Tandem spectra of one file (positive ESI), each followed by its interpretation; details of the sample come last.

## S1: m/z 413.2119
DOMINANT [> 30 %]: 143.018 [C2H7O7+] 155.018 [C3H7O7+] 167.018 [C4H7O7+] 185.028 [C4H9O8+] 189.025 [C3H9O9+] 227.040 [C6H11O9+ loss of C10H22N2O] 228.042 231.034 [C5H11O10+ loss of C11H22N2] 245.051 [C6H13O10+ loss of C10H20N2] 291.056 | INTERMEDIATE [5–30 %]: 161.028 247.051 249.045 378.174 [C16H28NO9+ loss of H2O + NH3]
Interpretation: Ion C16H33N2O10+, likely [M+H]+ of C16H32N2O10; structure open. A better scan would help confirm this. RT = 14 s

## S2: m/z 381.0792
DOMINANT [> 30 %]: 203.052 [C6H12NaO6+ loss of C9H6O4] | INTERMEDIATE [5–30 %]: 204.056 205.066
Interpretation: The ion is C15H18NaO10+. A better scan would help confirm this. RT = 18 s

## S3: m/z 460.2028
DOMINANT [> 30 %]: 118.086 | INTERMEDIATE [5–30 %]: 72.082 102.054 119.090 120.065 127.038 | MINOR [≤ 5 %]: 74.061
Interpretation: Low-mass fragments fit 120.065 C4H10NO3+, 118.086 C5H12NO2+, 102.054 C4H8NO2+. Candidate ion formulas, none certain: C17H34NO13+ (score 0.64, explains 71%). RT = 19 s

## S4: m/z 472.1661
DOMINANT [> 30 %]: 130.049 [C5H8NO3+] 132.101 [C6H14NO2+] | INTERMEDIATE [5–30 %]: 84.045 [C4H6NO+] 85.029 [C4H5O2+] 86.096 [C5H12N+] 127.039 [C6H7O3+] 131.053 145.049 [C6H9O4+] | MINOR [≤ 5 %]: 136.061 163.060 [C6H11O5+]
Interpretation: Tentative composition C17H30NO14+. RT = 21 s

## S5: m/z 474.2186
DOMINANT [> 30 %]: 86.097 [C5H12N+] 132.101 [C6H14NO2+] | INTERMEDIATE [5–30 %]: 130.050 [C5H8NO3+] 133.105
Interpretation: Tentative composition C18H36NO13+. Another ion of the same compound would help confirm this. RT = 22 s

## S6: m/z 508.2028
DOMINANT [> 30 %]: 120.080 [C8H10N+] 166.086 [C9H12NO2+] | INTERMEDIATE [5–30 %]: 121.084 149.059 [C9H9O2+] 167.089 | MINOR [≤ 5 %]: 131.048
Interpretation: Tentative composition C21H34NO13+. Another ion of the same compound would help confirm this. RT = 32 s

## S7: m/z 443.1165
DOMINANT [> 30 %]: 317.084 443.116 [C17H24NaO12+ (precursor)] | INTERMEDIATE [5–30 %]: 149.020 [C6H6NaO3+] | MINOR [≤ 5 %]: 198.970 [CH4NaO10+] 216.978 275.995 276.997 311.075 318.086
Interpretation: Likely Cc1occc(=O)c1OC1OC(COC2OCC(O)(CO)C2O)C(O)C(O)C1O or a close isomer (C17H24O12, [M+Na]+). RT = 41 s.
Possible structures for C17H24O12 [M+Na]+ (probability): 0.13 Cc1occc(=O)c1OC1OC(COC2OCC(O)(CO)C2O)C(O)C(O)C1O; 0.12 Cc1occc(=O)c1OC1OC(COC2OCC(O)C(O)C2O)C(O)C(O)C1O; 0.75 not listed

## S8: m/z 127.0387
DOMINANT [> 30 %]: 127.039 [C6H7O3+ (precursor)] | INTERMEDIATE [5–30 %]: 109.028 [C6H5O2+ loss of H2O] | MINOR [≤ 5 %]: 110.032
Interpretation: The ion is C6H7O3+. A better scan would help confirm this. RT = 48 s

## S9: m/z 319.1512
DOMINANT [> 30 %]: 259.119 [C13H15N4O2+ loss of CH4N2O] 277.129 [C13H17N4O3+ loss of CH2N2] 302.125 [C14H16N5O3+ loss of NH3] | INTERMEDIATE [5–30 %]: 126.065 132.046 150.053 151.061 [C6H7N4O+ loss of C8H12N2O2] 231.075 [C12H11N2O3+ loss of C2H8N4] 232.079 233.138 [C12H17N4O+ loss of C2H2N2O2] 278.134 284.115 [C14H14N5O2+ loss of H2O + NH3] 303.131 319.147
Interpretation: Tentative composition C14H19N6O3+. RT = 119 s

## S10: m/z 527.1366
DOMINANT [> 30 %]: 365.085 527.135 [C21H28NaO14+ (precursor)] | INTERMEDIATE [5–30 %]: 163.037 [C7H8NaO3+] 203.052 [C6H12NaO6+] 366.087 | MINOR [≤ 5 %]: 367.095
Interpretation: Tentatively 6-Caffeoylsucrose, O=C(C=Cc1ccc(O)c(O)c1)OCC1OC(OC2(CO)OC(CO)C(O)C2O)C(O)C(O)C1O or a related isomer (C21H28O14, [M+Na]+). RT = 140 s.
Possible structures for C21H28O14 [M+Na]+ (probability): 0.18 6-Caffeoylsucrose, O=C(C=Cc1ccc(O)c(O)c1)OCC1OC(OC2(CO)OC(CO)C(O)C2O)C(O)C(O)C1O; 0.11 O=C(C=Cc1ccc(O)c(O)c1)OC1C(CO)OC(OC2(CO)OC(CO)C(O)C2O)C(O)C1O; 0.71 not listed

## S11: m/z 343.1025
DOMINANT [> 30 %]: 163.039 [C9H7O3+ loss of C6H12O6] | INTERMEDIATE [5–30 %]: 135.044 [C8H7O2+] 145.028 [C9H5O2+ loss of C6H14O7] 164.041
Interpretation: Likely Caffeic acid hexoside, O=C(C=Cc1ccc(O)c(O)c1)OC1OC(CO)C(O)C(O)C1O or a close isomer (C15H18O9, [M+H]+). RT = 140 s.
Possible structures for C15H18O9 [M+H]+ (probability): 0.30 Caffeic acid hexoside, O=C(C=Cc1ccc(O)c(O)c1)OC1OC(CO)C(O)C(O)C1O; 0.04 Caffeic acid 3-glucoside, O=C(O)C=Cc1ccc(O)c(OC2OC(CO)C(O)C(O)C2O)c1; 0.66 not listed

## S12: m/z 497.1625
DOMINANT [> 30 %]: 131.048 333.079 [C11H18NaO10+ loss of C10H12O2] 335.093 [C11H20NaO10+ loss of C10H10O2] 497.163 [C21H30NaO12+ (precursor)] | INTERMEDIATE [5–30 %]: 103.055 [C8H7+] 132.050 163.076 185.057 [C10H10NaO2+] 204.126 334.085 336.097 | MINOR [≤ 5 %]: 275.069
Interpretation: Ion C21H30NaO12+, likely [M+Na]+ of C21H30O12; structure open. RT = 195 s.
Possible structures for C21H30O12 [M+Na]+ (probability): 0.14 COc1cc(C=CCOC2OC(COC3OCC(O)(CO)C3O)C(O)C(O)C2O)ccc1O; 0.86 not listed

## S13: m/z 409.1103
DOMINANT [> 30 %]: 409.110 [C17H22NaO10+ (precursor)] | INTERMEDIATE [5–30 %]: 164.044 233.077 [C11H14NaO4+ loss of C6H8O6] 275.089 [C13H16NaO5+ loss of C4H6O5]
Interpretation: Tentative composition C17H22NaO10+. RT = 201 s

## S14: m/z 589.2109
DOMINANT [> 30 %]: 427.157 [C18H28NaO10+ loss of C6H10O5] 589.209 [C24H38NaO15+ (precursor)] | INTERMEDIATE [5–30 %]: 203.053 [C6H12NaO6+] 409.150 428.162 | MINOR [≤ 5 %]: 587.163
Interpretation: Ion C24H38NaO15+, likely [M+Na]+ of C24H38O15; structure open. RT = 216 s.
Possible structures for C24H38O15 [M+Na]+ (probability): 0.14 CC(=CC=CCC(C)C(O)CC(=O)O)C(=O)OCC1OC(OC2(CO)OC(CO)C(O)C2O)C(O)C(O)C1O; 0.86 not listed

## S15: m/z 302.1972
DOMINANT [> 30 %]: 120.080 [C8H10N+ loss of C7H18O5] 129.102 | INTERMEDIATE [5–30 %]: 84.081 [C5H10N+] 86.096 [C5H12N+] 103.054 [C8H7+ loss of C7H21NO5] 121.084 185.164 240.084 | MINOR [≤ 5 %]: 93.069 [C7H9+]
Interpretation: Tentative composition C15H28NO5+. A better scan would help confirm this. RT = 217 s

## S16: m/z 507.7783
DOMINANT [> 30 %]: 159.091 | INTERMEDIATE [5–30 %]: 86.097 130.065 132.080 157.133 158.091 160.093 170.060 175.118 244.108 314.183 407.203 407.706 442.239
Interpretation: Low-mass fragments fit 159.091 C10H11N2+, 158.091 C6H12N3O2+, 132.080 C9H10N+, 130.065 C9H8N+, 86.097 C5H12N+. RT = 224 s

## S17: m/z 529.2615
DOMINANT [> 30 %]: 529.263 [C24H42NaO11+ (precursor)] | INTERMEDIATE [5–30 %]: 163.039 [C9H7O3+] 335.093 [C11H20NaO10+ loss of C13H22O] 526.231 | MINOR [≤ 5 %]: 527.246
Interpretation: Tentative composition C24H42NaO11+. RT = 234 s

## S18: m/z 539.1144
DOMINANT [> 30 %]: 137.059 [C8H9O2+] 175.075 [C11H11O2+] 193.085 [C11H13O3+] 311.127 [C19H19O4+] | INTERMEDIATE [5–30 %]: 131.048 [C9H7O+] 161.060 [C10H9O2+] 163.039 [C9H7O3+] 163.074 [C8H12NaO2+] 176.076 279.099 [C16H16NaO3+] 291.100 292.108 [C19H16O3+•] 323.128 [C20H19O4+] 377.085
Interpretation: Likely Isochlorogenic acid A, O=C(C=Cc1ccc(O)c(O)c1)OC1CC(O)(C(=O)O)CC(OC(=O)C=Cc2ccc(O)c(O)c2)C1O or a close isomer (C25H24O12, [M+Na]+). A better scan would help confirm this. RT = 241 s.
Possible structures for C25H24O12 [M+Na]+ (probability): 0.23 Isochlorogenic acid A, O=C(C=Cc1ccc(O)c(O)c1)OC1CC(O)(C(=O)O)CC(OC(=O)C=Cc2ccc(O)c(O)c2)C1O; 0.10 O=C(C=Cc1ccc(O)c(O)c1)OC1CC(OC(=O)C=Cc2ccc(O)c(O)c2)C(O)C(O)(C(=O)O)C1; 0.07 1,4-Dicaffeoylquinic acid, O=C(C=Cc1ccc(O)c(O)c1)OC1C(O)CC(OC(=O)C=Cc2ccc(O)c(O)c2)(C(=O)O)CC1O; 0.05 O=C(C=Cc1ccc(O)c(O)c1)OC1CCC(OC(=O)C=Cc2ccc(O)c(O)c2)(C(=O)O)C(O)C1O; 0.04 O=C(C=Cc1ccc(O)c(O)c1)OC1CC(O)(C(=O)O)CC(O)C1OC(=O)C=Cc1cccc(O)c1O; 0.51 not listed

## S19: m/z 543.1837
DOMINANT [> 30 %]: 543.184 [C26H32NaO11+ (precursor)] | INTERMEDIATE [5–30 %]: 381.129 [C20H22NaO6+ loss of C6H10O5] | MINOR [≤ 5 %]: 137.060 [C8H9O2+] 159.046 185.041 [C6H10NaO5+] 280.077 289.082 [C17H14NaO3+] 382.135 415.115
Interpretation: Ion C26H32NaO11+, likely [M+Na]+ of C26H32O11; structure open. RT = 249 s.
Possible structures for C26H32O11 [M+Na]+ (probability): 0.20 Matairesinoside, COc1cc(CC2COC(=O)C2Cc2ccc(OC3OC(CO)C(O)C(O)C3O)c(OC)c2)ccc1O; 0.06 Styraxlignolide d, COc1cc(CC2C(=O)OCC2Cc2ccc(OC3OC(CO)C(O)C(O)C3O)c(OC)c2)ccc1O; 0.74 not listed

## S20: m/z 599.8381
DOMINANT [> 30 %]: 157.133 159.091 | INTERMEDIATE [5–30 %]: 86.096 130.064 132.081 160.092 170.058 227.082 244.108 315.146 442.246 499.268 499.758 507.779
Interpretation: Low-mass fragments fit 159.091 C10H11N2+, 132.081 C9H10N+, 130.064 C9H8N+, 86.096 C5H12N+. RT = 252 s

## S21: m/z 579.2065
DOMINANT [> 30 %]: 579.206 [C28H35O13+ (precursor)] | INTERMEDIATE [5–30 %]: 163.038 [C9H7O3+] | MINOR [≤ 5 %]: 137.096 [C9H13O+] 161.095 164.039 165.089 447.163 [C23H27O9+ loss of C5H8O4]
Interpretation: Tentative composition C28H35O13+. RT = 256 s

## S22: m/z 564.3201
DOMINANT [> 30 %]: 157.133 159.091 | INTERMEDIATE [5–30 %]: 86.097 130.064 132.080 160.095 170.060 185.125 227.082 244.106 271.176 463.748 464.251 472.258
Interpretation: Low-mass fragments fit 159.091 C10H11N2+, 132.080 C9H10N+, 86.097 C5H12N+. RT = 257 s

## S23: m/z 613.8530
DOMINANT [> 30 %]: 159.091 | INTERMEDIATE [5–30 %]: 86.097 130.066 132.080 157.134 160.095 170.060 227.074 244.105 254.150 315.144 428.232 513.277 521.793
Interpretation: Low-mass fragments fit 159.091 C10H11N2+, 132.080 C9H10N+, 130.066 C9H8N+, 86.097 C5H12N+. RT = 263 s

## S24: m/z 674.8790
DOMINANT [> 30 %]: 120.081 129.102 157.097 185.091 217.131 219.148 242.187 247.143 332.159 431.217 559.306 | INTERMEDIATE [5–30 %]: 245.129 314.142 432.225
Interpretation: Low-mass fragments fit 129.102 C6H13N2O+, 120.081 C8H10N+. RT = 272 s

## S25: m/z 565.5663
DOMINANT [> 30 %]: 282.279 [C18H36NO+] 310.310 [C20H40NO+] | INTERMEDIATE [5–30 %]: 281.294 [C18H37N2+] 283.282 299.306 [C18H39N2O+] 300.312 309.327 [C20H41N2+] 311.312 327.336 [C20H43N2O+]
Interpretation: Tentatively N-[2-(hexadecanoylamino)ethyl]octadecanamide, CCCCCCCCCCCCCCCCCC(=O)NCCNC(=O)CCCCCCCCCCCCCCC or a related isomer (C36H72N2O2, [M+H]+). RT = 536 s.
Possible structures for C36H72N2O2 [M+H]+ (probability): 0.43 N-[2-(hexadecanoylamino)ethyl]octadecanamide, CCCCCCCCCCCCCCCCCC(=O)NCCNC(=O)CCCCCCCCCCCCCCC; 0.57 not listed

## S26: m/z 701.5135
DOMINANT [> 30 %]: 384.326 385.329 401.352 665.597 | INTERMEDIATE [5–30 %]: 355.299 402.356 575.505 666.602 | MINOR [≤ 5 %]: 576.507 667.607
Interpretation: The ion is C39H74O8P+. A better scan would help confirm this. RT = 574 s

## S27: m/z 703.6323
DOMINANT [> 30 %]: 703.633 [C44H83N2O4+ (precursor)] | INTERMEDIATE [5–30 %]: 384.326 [C26H42NO+] 385.331 401.353 [C26H45N2O+] 575.502 [C37H67O4+ loss of C7H16N2] 576.510 [C37H68O4+•] | MINOR [≤ 5 %]: 262.254 [C18H32N+] 313.269 401.320 402.351 603.536 665.595 666.600 682.591
Interpretation: Tentatively CCCCCCCCC=CCCCCCCCC(=O)OCC(CN1CCN(C)CC1)OC(=O)CCCCCCCC=CCCCCCCCC or a related isomer (C44H82N2O4, [M+H]+). A better scan would help confirm this. RT = 579 s.
Possible structures for C44H82N2O4 [M+H]+ (probability): 0.64 CCCCCCCCC=CCCCCCCCC(=O)OCC(CN1CCN(C)CC1)OC(=O)CCCCCCCC=CCCCCCCCC; 0.36 not listed

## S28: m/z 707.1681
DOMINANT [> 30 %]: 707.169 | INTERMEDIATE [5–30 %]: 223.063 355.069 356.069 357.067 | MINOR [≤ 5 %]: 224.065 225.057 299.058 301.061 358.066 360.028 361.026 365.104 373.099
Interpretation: Likely siloxane background ion. A better scan would help confirm this. RT = 601 s

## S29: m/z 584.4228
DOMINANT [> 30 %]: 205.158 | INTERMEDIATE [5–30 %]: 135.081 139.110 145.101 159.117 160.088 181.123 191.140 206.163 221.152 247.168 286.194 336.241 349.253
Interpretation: Low-mass fragments fit 159.117 C12H15+, 145.101 C11H13+, 135.081 C9H11O+. RT = 623 s

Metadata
Source given for the study: food metagenome
Mass spectrometer: maXis
This injection: method: C18 reverse phase, positive ESI, maXis Impact HD; extract: ethanol-water; material: food
Dataset: GFOP - Food - Plate1-26;28
